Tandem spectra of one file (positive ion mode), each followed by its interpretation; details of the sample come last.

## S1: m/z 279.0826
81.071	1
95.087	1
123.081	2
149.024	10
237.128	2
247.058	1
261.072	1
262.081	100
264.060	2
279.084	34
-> Ion C12H16NaO6+, likely [M+Na]+ of C12H16O6; structure open. Eluted at 4.9 min.

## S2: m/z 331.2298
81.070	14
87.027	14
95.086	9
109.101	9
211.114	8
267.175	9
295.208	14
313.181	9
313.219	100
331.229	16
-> Neutral losses: H2O to 313.219, 2 H2O to 295.208. Peaks explained: 313.219 C18H33O2S+, 295.208 C18H31OS+, 109.101 C8H13+, 95.086 C7H11+, 87.027 C4H7S+, 81.070 C6H9+. Ion C18H35O3S+, likely [M+H]+ of C18H34O3S; structure open. Eluted at 4.9 min.
Structure candidates for C18H34O3S [M+H]+, most likely first: O=C(O)CCCCCCCC1CCC(CCCCCCO)S1 (in silico) 0.07 | 8-[3-[(2R)-2-hydroxyoctyl]thiiran-2-yl]octanoic acid, CCCCCCC(O)CC1SC1CCCCCCCC(=O)O 0.04 | something else 0.89

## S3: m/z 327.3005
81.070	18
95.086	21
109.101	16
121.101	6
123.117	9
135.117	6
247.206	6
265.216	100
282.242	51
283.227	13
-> Neutral losses: C2H7N to 282.242. Best ion formula, uncertain: C19H39N2O2+. This ion alone may not settle the call. Much of the strong signal is not assigned to this ion. Eluted at 5.1 min.

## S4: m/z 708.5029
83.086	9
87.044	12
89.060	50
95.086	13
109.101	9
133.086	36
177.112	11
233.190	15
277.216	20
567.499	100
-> By mass alone: 109.101 C8H13+, 95.086 C7H11+, 89.060 C4H9O2+, 87.044 C4H7O2+, 83.086 C6H11+. Possible markers: 89.060 (polyethylene glycol unit). Formula candidates: C40H70NO9+, score 0.45. Eluted at 5.2 min.

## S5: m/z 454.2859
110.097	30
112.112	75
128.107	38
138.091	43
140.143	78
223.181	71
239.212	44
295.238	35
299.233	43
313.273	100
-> By mass alone: 140.143 C9H18N+, 138.091 C8H12NO+, 112.112 C7H14N+, 110.097 C7H12N+. Eluted at 5.2 min.

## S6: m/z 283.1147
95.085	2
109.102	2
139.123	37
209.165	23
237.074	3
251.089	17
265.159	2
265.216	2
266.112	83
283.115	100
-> Neutral losses: CH4O to 251.089. Eluted at 5.1 min.

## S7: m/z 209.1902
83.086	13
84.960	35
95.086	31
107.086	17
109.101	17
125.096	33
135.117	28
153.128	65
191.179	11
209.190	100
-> Neutral losses: H2O to 191.179, C4H8 to 153.128. Main product ions: 153.128 C10H17O+, 135.117 C10H15+, 125.096 C8H13O+, 95.086 C7H11+. The ion is C14H25O+. Eluted at 4.7 min.
Structure candidates for C14H26O2 [M+H-H2O]+, most likely first: 2,4,7,9-Tetramethyl-5-decyne-4,7-diol, CC(C)CC(C)(O)C#CC(C)(O)CC(C)C 0.30 | something else 0.70

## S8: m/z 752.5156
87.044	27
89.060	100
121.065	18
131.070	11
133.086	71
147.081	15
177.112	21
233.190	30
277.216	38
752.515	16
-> Peaks explained: 277.216 C18H29O2+, 133.086 C6H13O3+, 89.060 C4H9O2+. Tentatively CC(C)(C)CC(C)(C)c1ccc(OCCOCCOCCOCCOCCOCCOCCOCCOCCOCCOCCOCCO)cc1 (C38H70O13, [M+NH4]+). Class: Benzene and substituted derivatives. Eluted at 5.2 min.
Structure candidates for C38H70O13 [M+NH4]+, most likely first: CC(C)(C)CC(C)(C)c1ccc(OCCOCCOCCOCCOCCOCCOCCOCCOCCOCCOCCOCCO)cc1 0.59 | CCCCCCCCc1ccc(OCCOCCOCCOCCOCCOCCOCCOCCOCCOCCOCCOCCO)cc1 0.08 | something else 0.33

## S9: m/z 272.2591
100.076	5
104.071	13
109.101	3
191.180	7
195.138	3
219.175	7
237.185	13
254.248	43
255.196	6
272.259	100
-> Neutral losses: H2O to 254.248. Main product ions: 254.248 C16H32NO+, 191.180 C14H23+, 104.071 C4H10NO2+. Ion C16H34NO2+, likely [M+H]+ of C16H33NO2; structure open. Eluted at 4.5 min.

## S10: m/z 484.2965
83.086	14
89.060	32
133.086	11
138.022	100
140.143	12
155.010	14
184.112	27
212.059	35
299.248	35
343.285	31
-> By mass alone: 140.143 C9H18N+, 133.086 C6H13O3+, 89.060 C4H9O2+, 83.086 C6H11+. Possible markers: 89.060 (polyethylene glycol unit). Eluted at 5.0 min.

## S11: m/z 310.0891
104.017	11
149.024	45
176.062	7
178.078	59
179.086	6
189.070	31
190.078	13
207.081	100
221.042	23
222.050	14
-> Likely calcium adduct ion: CaC12H20N3O2S+. Eluted at 5.0 min.

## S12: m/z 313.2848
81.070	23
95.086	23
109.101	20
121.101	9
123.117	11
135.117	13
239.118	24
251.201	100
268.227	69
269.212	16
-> Neutral losses: C2H7N to 268.227. Best ion formula, uncertain: C18H37N2O2+. A better scan would help confirm this. Eluted at 4.9 min.

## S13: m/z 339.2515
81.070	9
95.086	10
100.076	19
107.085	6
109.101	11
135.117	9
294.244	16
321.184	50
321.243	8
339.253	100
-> Best ion formula, uncertain: C18H36NaO4+. This ion alone may not settle the call. Eluted at 5.0 min.

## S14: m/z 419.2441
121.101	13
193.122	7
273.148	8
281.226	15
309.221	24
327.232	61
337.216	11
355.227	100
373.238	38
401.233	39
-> Neutral losses: H2O to 401.233, CH2O2 to 373.238, CH2O2 + H2O to 355.227. Fragment formulas: 401.233 C24H33O5+, 373.238 C23H33O4+, 355.227 C23H31O3+, 327.232 C22H31O2+, 309.221 C22H29O+, 281.226 C21H29+. [M+H]+ of C24H34O6; a weak lead is CC(C)C1=CC23CCC4C(C)(C(=O)O)CCCC4(C)C2CC1C(C(=O)O)C3C(=O)O or something close to it. Eluted at 4.7 min.
Structure candidates for C24H34O6 [M+H]+, most likely first: CC(C)C1=CC23CCC4C(C)(C(=O)O)CCCC4(C)C2CC1C(C(=O)O)C3C(=O)O 0.37 | CC(C)C1=CC23CCC4C(C)(C(=O)O)CCCC4(C)C2CC1C(OC=O)C3C(=O)O 0.08 | CC(C)C12C=C3C(CC4C(C)(C(=O)O)CCCC4(C)C3CC1)C(C(=O)O)C2C(=O)O 0.05 | something else 0.50

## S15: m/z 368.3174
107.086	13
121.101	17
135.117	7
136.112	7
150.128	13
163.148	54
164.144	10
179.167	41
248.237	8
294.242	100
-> Assigned ions: 294.242 C18H32NO2+, 163.148 C12H19+, 121.101 C9H13+, 107.086 C8H11+. Ion C22H42NO3+, likely [M+H]+ of C22H41NO3; structure open. Class: Carboxylic acids and derivatives. Eluted at 4.8 min.

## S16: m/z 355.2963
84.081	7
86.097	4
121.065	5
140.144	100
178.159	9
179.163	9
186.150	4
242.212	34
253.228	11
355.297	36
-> Ion C20H39N2O3+, likely [M+H]+ of C20H38N2O3; structure open. Eluted at 5.0 min.
Structure candidates for C20H38N2O3 [M+H]+, most likely first: CCCC1(CNC(C)C2CCOC2)CCN(C(=O)OC(C)(C)C)CC1 0.11 | CCCC1(CNC2CCOCC2C)CCCN(C(=O)OC(C)(C)C)C1 0.04 | something else 0.85

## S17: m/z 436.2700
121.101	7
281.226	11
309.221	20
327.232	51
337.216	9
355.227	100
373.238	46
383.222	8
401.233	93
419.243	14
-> Neutral losses: NH3 to 419.243, H2O + NH3 to 401.233. Fragments: 419.243 C24H35O6+, 401.233 C24H33O5+, 373.238 C23H33O4+, 355.227 C23H31O3+, 327.232 C22H31O2+, 309.221 C22H29O+. [M+NH4]+ of C24H34O6; a weak lead is CC(C)C1=CC23CCC4C(C)(C(=O)O)CCCC4(C)C2CC1C(C(=O)O)C3C(=O)O or something close to it. Eluted at 4.7 min.
Structure candidates for C24H34O6 [M+NH4]+, most likely first: CC(C)C1=CC23CCC4C(C)(C(=O)O)CCCC4(C)C2CC1C(C(=O)O)C3C(=O)O 0.36 | CC(C)C1=CC23CCC4C(C)(C(=O)O)CCCC4(C)C2CC1C(OC=O)C3C(=O)O 0.06 | CC(C)C12C=C3C(CC4C(C)(C(=O)O)CCCC4(C)C3CC1)C(C(=O)O)C2C(=O)O 0.04 | something else 0.54

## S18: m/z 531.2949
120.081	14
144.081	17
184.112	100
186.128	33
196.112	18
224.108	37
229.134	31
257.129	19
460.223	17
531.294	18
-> By mass alone: 144.081 C10H10N+, 120.081 C8H10N+. Eluted at 5.1 min.

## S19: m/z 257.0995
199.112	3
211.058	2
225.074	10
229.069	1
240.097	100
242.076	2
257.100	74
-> Neutral losses: CH4O to 225.074. Ion C16H17OS+, likely [M+H]+ of C16H16OS; structure open. Eluted at 4.8 min.
Structure candidates for C16H16OS [M+H]+, most likely first: 3-ethyl-8-methyl-6H-benzo[c]thiochromene 5-oxide, CCc1ccc2c(c1)S(=O)Cc1cc(C)ccc1-2 0.04 | 2,9,9-trimethylthioxanthene 10-oxide, Cc1ccc2c(c1)C(C)(C)c1ccccc1S2=O 0.03 | CCc1ccc2c(c1)S(=O)c1cc(CC)ccc1-2 (in silico) 0.03 | something else 0.90

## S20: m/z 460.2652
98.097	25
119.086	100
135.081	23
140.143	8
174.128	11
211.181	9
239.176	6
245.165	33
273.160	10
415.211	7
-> By mass alone: 174.128 C12H16N+, 140.143 C9H18N+, 135.081 C9H11O+, 119.086 C9H11+, 98.097 C6H12N+. Formula candidates: C21H38N3O8+, score 0.28. Eluted at 4.9 min.

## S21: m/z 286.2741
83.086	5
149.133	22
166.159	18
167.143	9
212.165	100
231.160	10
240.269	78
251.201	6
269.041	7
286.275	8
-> Neutral losses: CH2O2 to 240.269. Main product ions: 240.269 C16H34N+, 149.133 C11H17+. Ion C17H36NO2+, likely [M+H]+ of C17H35NO2; structure open. Much of the strong signal is not assigned to this ion. Eluted at 5.0 min.

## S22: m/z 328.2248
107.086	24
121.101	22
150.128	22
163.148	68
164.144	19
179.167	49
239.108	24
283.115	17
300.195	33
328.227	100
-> By mass alone: 164.144 C11H18N+, 163.148 C12H19+, 150.128 C10H16N+, 121.101 C9H13+, 107.086 C8H11+. Eluted at 5.0 min.

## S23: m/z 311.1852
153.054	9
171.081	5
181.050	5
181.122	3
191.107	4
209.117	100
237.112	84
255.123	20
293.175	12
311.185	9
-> Neutral losses: H2O to 293.175, C4H8 to 255.123. Peaks explained: 293.175 C17H25O4+, 255.123 C13H19O5+, 237.112 C13H17O4+, 209.117 C12H17O3+. Ion C17H27O5+, likely [M+H]+ of C17H26O5; structure open. Eluted at 4.6 min.

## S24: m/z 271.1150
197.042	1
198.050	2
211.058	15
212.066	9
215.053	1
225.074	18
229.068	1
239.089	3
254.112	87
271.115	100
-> Neutral losses: C2H6O to 225.074. Formula candidates: C17H19OS+, score 0.72; C11H20NaO6+, score 0.11. Eluted at 5.1 min.

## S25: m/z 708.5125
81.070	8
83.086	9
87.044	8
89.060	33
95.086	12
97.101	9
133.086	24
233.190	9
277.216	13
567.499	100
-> By mass alone: 97.101 C7H13+, 95.086 C7H11+, 89.060 C4H9O2+, 87.044 C4H7O2+, 83.086 C6H11+, 81.070 C6H9+. Possible markers: 89.060 (polyethylene glycol unit). Eluted at 5.2 min.

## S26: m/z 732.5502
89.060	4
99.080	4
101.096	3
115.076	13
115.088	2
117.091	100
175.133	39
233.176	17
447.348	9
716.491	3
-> Fragments: 233.176 C12H25O4+, 175.133 C9H19O3+, 117.091 C6H13O2+. [M+NH4]+ of C36H74O13, probably PPG (12), CC(O)COC(C)COC(C)COC(C)COC(C)COC(C)COC(C)COC(C)COC(C)COC(C)COC(C)COC(C)CO. Eluted at 5.0 min.
Structure candidates for C36H74O13 [M+NH4]+, most likely first: PPG (12), CC(O)COC(C)COC(C)COC(C)COC(C)COC(C)COC(C)COC(C)COC(C)COC(C)COC(C)COC(C)CO 0.89 | something else 0.11

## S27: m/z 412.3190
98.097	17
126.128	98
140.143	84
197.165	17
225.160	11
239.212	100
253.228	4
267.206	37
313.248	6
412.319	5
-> By mass alone: 140.143 C9H18N+, 126.128 C8H16N+, 98.097 C6H12N+. Formula candidates: C22H42N3O4+, score 0.15. Eluted at 4.9 min.

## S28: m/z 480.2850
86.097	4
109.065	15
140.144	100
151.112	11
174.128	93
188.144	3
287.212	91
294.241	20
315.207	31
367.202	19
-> Peaks explained: 174.128 C12H16N+, 140.144 C9H18N+. Ion C28H38N3O4+, likely [M+H]+ of C28H37N3O4; structure open. Class: Carboxylic acids and derivatives. Eluted at 4.6 min.

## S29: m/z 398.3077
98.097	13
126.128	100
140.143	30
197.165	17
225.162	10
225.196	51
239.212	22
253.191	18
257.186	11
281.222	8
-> By mass alone: 140.143 C9H18N+, 126.128 C8H16N+, 98.097 C6H12N+. Eluted at 4.6 min.

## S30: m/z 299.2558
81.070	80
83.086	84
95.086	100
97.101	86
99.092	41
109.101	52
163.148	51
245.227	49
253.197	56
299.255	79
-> By mass alone: 99.092 C5H11N2+, 97.101 C7H13+, 95.086 C7H11+, 83.086 C6H11+, 81.070 C6H9+. Eluted at 5.0 min.

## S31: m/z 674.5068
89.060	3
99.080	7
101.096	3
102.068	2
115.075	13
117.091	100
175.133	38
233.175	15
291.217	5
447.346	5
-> Fragment formulas: 233.175 C12H25O4+, 175.133 C9H19O3+, 117.091 C6H13O2+. [M+NH4]+ of C33H68O12, probably PPG (11), CC(O)COC(C)COC(C)COC(C)COC(C)COC(C)COC(C)COC(C)COC(C)COC(C)COC(C)CO. Eluted at 4.7 min.
Structure candidates for C33H68O12 [M+NH4]+, most likely first: PPG (11), CC(O)COC(C)COC(C)COC(C)COC(C)COC(C)COC(C)COC(C)COC(C)COC(C)COC(C)CO 0.71 | something else 0.29

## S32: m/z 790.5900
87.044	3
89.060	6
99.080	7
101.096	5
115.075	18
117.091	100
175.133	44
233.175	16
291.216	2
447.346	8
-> Main product ions: 175.133 C9H19O3+, 117.091 C6H13O2+, 115.075 C6H11O2+. [M+NH4]+ of C39H80O14, probably CC(O)COC(C)COC(C)COC(C)COC(C)COC(C)COC(C)COC(C)COC(C)COC(C)COC(C)COC(C)COC(C)CO. Class: Organooxygen compounds. Eluted at 5.1 min.
Structure candidates for C39H80O14 [M+NH4]+, most likely first: CC(O)COC(C)COC(C)COC(C)COC(C)COC(C)COC(C)COC(C)COC(C)COC(C)COC(C)COC(C)COC(C)CO 0.76 | something else 0.24

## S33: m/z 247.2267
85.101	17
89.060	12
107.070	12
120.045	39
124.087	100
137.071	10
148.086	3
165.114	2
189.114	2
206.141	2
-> The ion is C14H31O3+. A better scan would help confirm this. Eluted at 5.1 min.

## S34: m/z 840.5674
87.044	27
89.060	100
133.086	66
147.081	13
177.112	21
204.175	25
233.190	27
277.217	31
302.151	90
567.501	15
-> Fragment formulas: 277.217 C18H29O2+, 133.086 C6H13O3+, 89.060 C4H9O2+, 87.044 C4H7O2+. Best ion formula, uncertain: C42H82NO15+. Eluted at 5.2 min.

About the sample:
Sample origin: Amycolatopsis
MS platform: Q-Exactive
Study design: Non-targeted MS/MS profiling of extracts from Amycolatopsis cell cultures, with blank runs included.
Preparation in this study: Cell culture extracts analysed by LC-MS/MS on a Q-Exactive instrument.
Run details: material: cell culture extract; method: Q-Exactive LC-MS/MS
Title: Amycolatopsis Extracts
Keywords: Amycolatopsis, LC-MS/MS, extracts
MassIVE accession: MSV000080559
